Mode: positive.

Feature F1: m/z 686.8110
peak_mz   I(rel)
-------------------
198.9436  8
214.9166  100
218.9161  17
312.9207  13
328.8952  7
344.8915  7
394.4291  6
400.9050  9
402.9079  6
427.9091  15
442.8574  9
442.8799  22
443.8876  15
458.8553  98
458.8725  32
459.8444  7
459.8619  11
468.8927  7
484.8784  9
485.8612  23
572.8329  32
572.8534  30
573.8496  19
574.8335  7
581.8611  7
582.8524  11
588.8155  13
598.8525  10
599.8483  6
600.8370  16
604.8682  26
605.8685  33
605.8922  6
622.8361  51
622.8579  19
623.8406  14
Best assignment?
Likely inorganic or metal-containing ion. RT = 22 s

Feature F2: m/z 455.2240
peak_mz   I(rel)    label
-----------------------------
70.0665   14        C4H8N+
84.0447   5         C4H6NO+
86.0604   5         C4H8NO+
93.0468   5
110.0697  6         C5H8N3+
112.1088  9
126.0564  8         C6H8NO2+
129.0602  7
132.0674  25
142.0471  9
144.0962  5
146.0660  7
147.0778  5         C5H11N2O3+
169.0706  5
175.1188  10        C6H15N4O2+
176.0711  9         C10H10NO2+
181.0544  6
183.1498  13        C10H19N2O+
194.0721  5         C12H8N3+
211.1164  5
211.1272  8
211.1437  29        C11H19N2O2+
212.1488  6
232.0040  5
237.0868  5
238.1340  10        C15H16N3+
245.1133  100
283.1247  5         C8H19N4O7+
287.0843  6
288.2066  7         C17H26N3O+
305.0525  6
342.1654  64        C15H24N3O6+
343.1582  7         C14H23N4O6+
343.1769  17
401.1540  10
412.1703  13
Annotation?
Best ion formula, uncertain: C19H31N6O7+. The call may need more than this one scan. RT = 141 s.
Structure candidates for C19H30N6O7 [M+H]+, most likely first: NC(=O)CCC(NC(=O)C1CCCN1C(=O)CNC(=O)C1CCCN1)C(=O)NCC(=O)O 7%; NCC(=O)N1CCCC1C(=O)N1CCCC1C(=O)NC(CCC(N)=O)C(=O)NCC(=O)O (in silico) 5%; something else 88%

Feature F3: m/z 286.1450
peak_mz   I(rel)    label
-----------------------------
69.0716   6
70.0656   60        C4H8N+
84.0455   9         C4H6NO+
86.0993   11
95.0538   10
97.0669   9
104.0543  6
104.1103  7
109.0320  6
111.0050  7
115.0572  7
115.0898  6
116.0708  8         C5H10NO2+
119.0465  11
119.0610  8
122.0963  100       C8H12N+
123.0447  37        C7H7O2+
123.0508  24
124.0450  6
127.0881  5
130.1120  9
140.1197  6
147.0452  13        C9H7O2+
147.0514  9
148.0451  6
152.0850  7
169.0723  7
169.0855  11        C9H13O3+
173.0863  35
173.0949  26        C12H13O+
174.0989  6
184.1143  7
192.1090  6
215.0860  6         C17H11+ loss of H9NO3
229.1025  8
286.1422  13        C17H20NO3+ (precursor)
What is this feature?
Best ion formula, uncertain: C17H20NO3+. RT = 154 s

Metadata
Source given for the study: cover crops
Preparation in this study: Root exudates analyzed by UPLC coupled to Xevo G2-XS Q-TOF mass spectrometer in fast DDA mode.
Material: root exudate
Data set: CoverCrop RootExudates LCMS/MS DDA
MassIVE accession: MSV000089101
